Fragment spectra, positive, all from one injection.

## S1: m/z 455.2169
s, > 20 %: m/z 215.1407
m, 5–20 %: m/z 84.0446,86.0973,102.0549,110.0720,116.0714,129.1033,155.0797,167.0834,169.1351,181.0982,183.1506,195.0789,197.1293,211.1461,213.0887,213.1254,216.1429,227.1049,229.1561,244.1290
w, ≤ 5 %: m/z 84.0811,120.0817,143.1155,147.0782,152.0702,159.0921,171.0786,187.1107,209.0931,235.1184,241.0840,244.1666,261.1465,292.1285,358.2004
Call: Likely formula C20H30N4O8 ([M+H]+, ion C20H31N4O8+). Retention 168 s.
Peak formulas, by exact mass: m/z 84.0446 C4H6NO+; m/z 84.0811 C5H10N+; m/z 86.0973 C5H12N+; m/z 102.0549 C4H8NO2+; m/z 110.0720 C5H8N3+; m/z 116.0714 C5H10NO2+; m/z 129.1033 C6H13N2O+; m/z 155.0797 C7H11N2O2+; m/z 167.0834 C8H11N2O2+; m/z 169.1351 C9H17N2O+; m/z 181.0982 C9H13N2O2+; m/z 183.1506 C10H19N2O+; m/z 197.1293 C10H17N2O2+; m/z 209.0931 C10H13N2O3+; m/z 244.1290 C10H18N3O4+; m/z 244.1666 C11H22N3O3+
Candidates for C20H30N4O8 [M+H]+, with the chance of each: CC(C)C(NC(=O)C1CCCN1C(=O)C(CCC(=O)O)NC(=O)C1CCC(=O)N1)C(=O)O (in silico): 0.16; other: 0.84

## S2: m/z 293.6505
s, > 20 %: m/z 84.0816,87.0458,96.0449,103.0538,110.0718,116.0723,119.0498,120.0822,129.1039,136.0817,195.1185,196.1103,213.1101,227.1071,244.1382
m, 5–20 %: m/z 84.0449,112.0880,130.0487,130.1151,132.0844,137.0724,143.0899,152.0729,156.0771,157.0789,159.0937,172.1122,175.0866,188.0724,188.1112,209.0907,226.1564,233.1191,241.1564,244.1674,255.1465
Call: Low-mass fragments fit 87.0458 C4H7O2+, 84.0816 C5H10N+. Commonly read as 84.0816 (lysine or pipecolate immonium), though other structures fit. Retention 171 s.

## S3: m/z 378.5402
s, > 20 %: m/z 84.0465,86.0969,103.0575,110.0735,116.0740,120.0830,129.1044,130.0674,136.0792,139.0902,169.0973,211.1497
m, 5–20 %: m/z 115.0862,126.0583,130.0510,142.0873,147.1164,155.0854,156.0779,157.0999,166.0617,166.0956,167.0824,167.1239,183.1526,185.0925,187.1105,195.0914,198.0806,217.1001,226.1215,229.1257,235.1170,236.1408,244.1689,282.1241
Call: Low-mass fragments fit 115.0862 C5H11N2O+, 86.0969 C5H12N+. Commonly read as 86.0969 (leucine or isoleucine immonium), though other structures fit. Retention 189 s.

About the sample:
Source given for the study: environmental samples
Instrument: maXis
Preparation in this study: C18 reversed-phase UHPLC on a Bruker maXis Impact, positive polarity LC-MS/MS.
Material: bacterial isolate
Setting: cave
Data set: Cave Bacteria Metabolic Profiling
